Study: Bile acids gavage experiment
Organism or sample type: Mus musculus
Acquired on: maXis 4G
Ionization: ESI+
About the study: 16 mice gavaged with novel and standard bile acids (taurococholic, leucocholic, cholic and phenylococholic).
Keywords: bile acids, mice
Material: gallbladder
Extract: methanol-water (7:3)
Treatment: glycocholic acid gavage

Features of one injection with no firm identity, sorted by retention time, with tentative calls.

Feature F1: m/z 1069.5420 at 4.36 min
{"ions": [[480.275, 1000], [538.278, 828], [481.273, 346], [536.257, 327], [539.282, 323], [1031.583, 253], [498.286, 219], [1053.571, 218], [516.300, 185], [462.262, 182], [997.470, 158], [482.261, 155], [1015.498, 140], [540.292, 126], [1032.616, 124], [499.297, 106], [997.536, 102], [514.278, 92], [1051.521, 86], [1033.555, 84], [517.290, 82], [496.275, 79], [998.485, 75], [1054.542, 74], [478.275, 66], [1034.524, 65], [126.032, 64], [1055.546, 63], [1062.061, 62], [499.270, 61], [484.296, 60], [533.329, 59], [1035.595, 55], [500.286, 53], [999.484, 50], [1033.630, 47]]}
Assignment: Best ion formula, uncertain: C52H90KN2O14S2+. Another ion of the same compound would help confirm this. (p = 0.82).
Peaks:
  126.032 = C4H9KNO+
  997.470 = C48H80KNO14S2+•
  997.536 = C52H85O14S2+ (H5KN2 lost)
  998.485 = C52H81KNO11S2+ (H9NO3 lost)
  999.484 = C51H80KN2O11S2+ (CH10O3 lost)
  1015.498 = C48H84KN2O14S2+ (C4H6 lost)

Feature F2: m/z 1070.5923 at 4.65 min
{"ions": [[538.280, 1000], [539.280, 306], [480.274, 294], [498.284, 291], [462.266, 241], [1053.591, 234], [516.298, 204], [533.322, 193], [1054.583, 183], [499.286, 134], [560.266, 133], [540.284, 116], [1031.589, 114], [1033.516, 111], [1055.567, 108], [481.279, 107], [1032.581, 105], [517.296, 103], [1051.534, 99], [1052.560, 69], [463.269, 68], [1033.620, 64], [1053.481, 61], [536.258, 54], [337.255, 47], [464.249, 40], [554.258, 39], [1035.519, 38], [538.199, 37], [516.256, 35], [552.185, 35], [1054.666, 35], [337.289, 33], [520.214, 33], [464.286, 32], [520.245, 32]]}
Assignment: Ion formula C52H93N3NaO14S2+; adduct and structure open. Another ion of the same compound would help confirm this.

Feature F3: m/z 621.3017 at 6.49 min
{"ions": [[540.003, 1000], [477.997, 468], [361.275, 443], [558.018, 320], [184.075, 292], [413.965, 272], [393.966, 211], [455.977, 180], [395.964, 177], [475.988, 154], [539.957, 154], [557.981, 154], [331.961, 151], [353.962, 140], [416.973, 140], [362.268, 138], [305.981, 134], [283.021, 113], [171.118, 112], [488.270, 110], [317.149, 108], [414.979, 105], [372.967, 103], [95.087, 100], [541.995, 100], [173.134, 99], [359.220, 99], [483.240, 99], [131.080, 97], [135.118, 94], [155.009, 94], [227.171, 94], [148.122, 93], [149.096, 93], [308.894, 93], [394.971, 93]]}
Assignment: Ion formula C29H50O12P+; adduct and structure open. A better scan would help confirm this. Some main peaks are unassigned, so the spectrum may be mixed.

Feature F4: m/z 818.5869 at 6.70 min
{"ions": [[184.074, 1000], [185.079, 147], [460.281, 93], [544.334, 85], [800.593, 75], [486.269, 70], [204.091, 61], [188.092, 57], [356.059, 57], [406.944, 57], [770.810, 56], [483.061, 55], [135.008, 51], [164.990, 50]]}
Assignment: Likely the lipid PC 36:2;O2 (C44H84NO10P, [M+H]+). (p = 0.73).
Peaks:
  188.092 = C8H14NO4+

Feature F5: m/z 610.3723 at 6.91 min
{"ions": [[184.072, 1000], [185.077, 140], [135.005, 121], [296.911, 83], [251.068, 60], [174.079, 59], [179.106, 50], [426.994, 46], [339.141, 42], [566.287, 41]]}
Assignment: Ion formula C29H57NO10P+; adduct and structure open. A better scan would help confirm this.

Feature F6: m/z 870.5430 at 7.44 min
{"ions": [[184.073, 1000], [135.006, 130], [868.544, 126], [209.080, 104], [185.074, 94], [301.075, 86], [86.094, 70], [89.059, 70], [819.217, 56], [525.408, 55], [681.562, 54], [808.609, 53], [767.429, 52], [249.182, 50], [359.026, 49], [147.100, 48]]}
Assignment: Best ion formula, uncertain: C46H81NO12P+. (p = 0.76).
Peaks:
  525.408 = C31H58O4P+
  681.562 = C41H78O5P+

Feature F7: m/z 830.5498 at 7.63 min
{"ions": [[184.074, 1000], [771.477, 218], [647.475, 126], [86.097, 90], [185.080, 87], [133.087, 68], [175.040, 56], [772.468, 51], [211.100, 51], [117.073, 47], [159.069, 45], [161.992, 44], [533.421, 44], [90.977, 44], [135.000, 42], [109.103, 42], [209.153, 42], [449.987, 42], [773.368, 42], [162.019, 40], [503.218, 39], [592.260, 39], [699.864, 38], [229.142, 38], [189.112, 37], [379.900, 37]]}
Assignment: Best ion formula, uncertain: C44H81NO11P+. (p = 0.80).
Peaks:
  86.097 = C5H12N+
  175.040 = C10H7O3+
  209.153 = C13H21O2+
  533.421 = C33H57O5+

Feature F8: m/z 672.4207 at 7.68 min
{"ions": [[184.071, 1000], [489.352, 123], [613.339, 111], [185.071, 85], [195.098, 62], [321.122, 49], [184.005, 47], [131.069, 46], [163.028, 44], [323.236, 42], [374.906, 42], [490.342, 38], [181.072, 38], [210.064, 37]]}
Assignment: Best ion formula, uncertain: C33H64NNaO9P+. Another ion of the same compound would help confirm this. (p = 0.62).
Peaks:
  489.352 = C30H50O3P+

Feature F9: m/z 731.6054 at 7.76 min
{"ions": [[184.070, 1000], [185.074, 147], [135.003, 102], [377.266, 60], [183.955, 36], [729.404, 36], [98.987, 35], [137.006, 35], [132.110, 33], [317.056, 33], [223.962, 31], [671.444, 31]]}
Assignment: Ion formula C41H84N2O6P+; adduct and structure open.

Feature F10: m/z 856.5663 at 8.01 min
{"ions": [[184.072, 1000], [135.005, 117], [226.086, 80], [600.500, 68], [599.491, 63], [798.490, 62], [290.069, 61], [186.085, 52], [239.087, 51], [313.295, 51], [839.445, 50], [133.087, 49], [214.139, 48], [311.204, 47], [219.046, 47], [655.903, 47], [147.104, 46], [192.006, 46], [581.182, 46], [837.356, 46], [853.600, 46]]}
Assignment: Best ion formula, uncertain: C46H83NO11P+.

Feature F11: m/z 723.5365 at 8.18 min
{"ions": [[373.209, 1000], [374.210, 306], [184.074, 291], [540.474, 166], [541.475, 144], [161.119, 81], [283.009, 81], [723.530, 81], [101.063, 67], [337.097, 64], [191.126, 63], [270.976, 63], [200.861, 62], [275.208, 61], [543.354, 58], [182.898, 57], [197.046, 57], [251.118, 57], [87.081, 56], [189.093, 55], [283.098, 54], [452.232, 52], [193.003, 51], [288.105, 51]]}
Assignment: Best ion formula, uncertain: C39H77N2NaO6P+. Another ion of the same compound would help confirm this.

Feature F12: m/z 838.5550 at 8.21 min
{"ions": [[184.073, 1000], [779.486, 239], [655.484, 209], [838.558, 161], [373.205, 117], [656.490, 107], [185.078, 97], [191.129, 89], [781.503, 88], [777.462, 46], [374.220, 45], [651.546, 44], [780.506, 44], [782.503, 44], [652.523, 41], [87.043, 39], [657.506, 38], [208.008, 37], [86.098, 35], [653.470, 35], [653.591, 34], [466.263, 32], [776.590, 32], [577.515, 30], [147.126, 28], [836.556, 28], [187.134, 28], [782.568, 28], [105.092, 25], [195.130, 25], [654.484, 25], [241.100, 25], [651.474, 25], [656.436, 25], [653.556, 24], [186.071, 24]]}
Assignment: Best ion formula, uncertain: C46H81NO10P+. Likely class: Glycerophospholipids. (p = 0.78).
Peaks:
  191.129 = C9H19O4+
  373.205 = C25H27NO2+•
  374.220 = C18H32NO7+
  651.546 = C40H76O4P+
  655.484 = C41H68O4P+
  779.486 = C43H72O10P+ (C3H9N lost)
  781.503 = C43H74O10P+ (C3H7N lost)

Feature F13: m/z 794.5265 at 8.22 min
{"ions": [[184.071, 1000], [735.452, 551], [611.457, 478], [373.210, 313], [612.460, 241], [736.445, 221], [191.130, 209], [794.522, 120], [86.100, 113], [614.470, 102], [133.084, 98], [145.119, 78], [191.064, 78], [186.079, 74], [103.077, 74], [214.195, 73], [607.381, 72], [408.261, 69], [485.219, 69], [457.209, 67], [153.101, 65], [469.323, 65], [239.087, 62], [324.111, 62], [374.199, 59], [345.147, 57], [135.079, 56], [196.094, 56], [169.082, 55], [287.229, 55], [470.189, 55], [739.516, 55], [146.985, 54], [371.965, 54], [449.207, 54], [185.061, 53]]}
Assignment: Best ion formula, uncertain: C44H77NO9P+.

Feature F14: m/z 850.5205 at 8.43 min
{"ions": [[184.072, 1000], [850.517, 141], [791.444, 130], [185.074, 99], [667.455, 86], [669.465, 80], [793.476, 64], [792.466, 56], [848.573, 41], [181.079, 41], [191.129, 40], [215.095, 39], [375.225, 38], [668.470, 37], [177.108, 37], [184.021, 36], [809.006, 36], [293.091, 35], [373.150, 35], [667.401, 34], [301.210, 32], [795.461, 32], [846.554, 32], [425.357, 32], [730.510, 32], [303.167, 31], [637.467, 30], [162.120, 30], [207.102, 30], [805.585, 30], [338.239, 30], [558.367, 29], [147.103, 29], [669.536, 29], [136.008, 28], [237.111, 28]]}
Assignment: Best ion formula, uncertain: C46H77NO11P+.

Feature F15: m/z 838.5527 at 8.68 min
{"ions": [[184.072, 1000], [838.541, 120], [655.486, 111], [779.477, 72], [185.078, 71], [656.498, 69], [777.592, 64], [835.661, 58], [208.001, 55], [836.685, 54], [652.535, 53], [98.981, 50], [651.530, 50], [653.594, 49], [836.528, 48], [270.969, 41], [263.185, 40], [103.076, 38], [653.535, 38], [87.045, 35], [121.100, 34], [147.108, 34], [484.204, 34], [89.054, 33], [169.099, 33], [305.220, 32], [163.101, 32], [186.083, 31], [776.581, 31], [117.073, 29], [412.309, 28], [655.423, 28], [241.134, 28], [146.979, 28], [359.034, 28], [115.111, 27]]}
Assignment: Best ion formula, uncertain: C46H81NO10P+. Likely class: Glycerophospholipids. (p = 0.85).
Peaks:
  208.001 = C5H7NO6P+
  655.486 = C41H68O4P+

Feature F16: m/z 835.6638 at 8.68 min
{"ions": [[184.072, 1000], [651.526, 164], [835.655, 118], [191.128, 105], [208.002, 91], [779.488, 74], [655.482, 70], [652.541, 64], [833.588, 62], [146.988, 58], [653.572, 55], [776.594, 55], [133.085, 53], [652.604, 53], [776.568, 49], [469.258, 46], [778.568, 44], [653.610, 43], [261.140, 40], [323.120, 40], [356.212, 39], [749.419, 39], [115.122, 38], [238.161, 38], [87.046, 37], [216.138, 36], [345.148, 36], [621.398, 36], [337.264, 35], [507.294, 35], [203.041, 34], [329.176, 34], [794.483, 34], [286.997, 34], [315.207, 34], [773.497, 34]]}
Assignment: Best ion formula, uncertain: C49H92N2O6P+.
